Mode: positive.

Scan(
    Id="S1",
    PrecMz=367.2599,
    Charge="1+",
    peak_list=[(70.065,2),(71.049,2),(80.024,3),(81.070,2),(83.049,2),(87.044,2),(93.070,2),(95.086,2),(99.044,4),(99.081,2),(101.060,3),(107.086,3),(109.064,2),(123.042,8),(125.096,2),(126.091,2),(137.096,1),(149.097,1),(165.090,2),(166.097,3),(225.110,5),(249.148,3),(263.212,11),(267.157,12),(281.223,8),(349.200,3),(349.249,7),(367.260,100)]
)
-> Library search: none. No confident formula. Losses from the precursor: H2O to 349.249. Low-mass fragments fit 125.096 C8H13O+, 107.086 C8H11+, 101.060 C5H9O2+, 99.081 C6H11O+, 99.044 C5H7O2+. It comes off at 3.9 min.

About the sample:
Organism: Homo sapiens
Mass spectrometer: Q Exactive
Preparation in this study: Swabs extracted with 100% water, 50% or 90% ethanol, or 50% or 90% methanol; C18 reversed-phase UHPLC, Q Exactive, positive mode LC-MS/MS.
Material: feces
Extract: 50% methanol
Swab type: S3
Method: C18 RP-UHPLC Q Exactive positive
Study: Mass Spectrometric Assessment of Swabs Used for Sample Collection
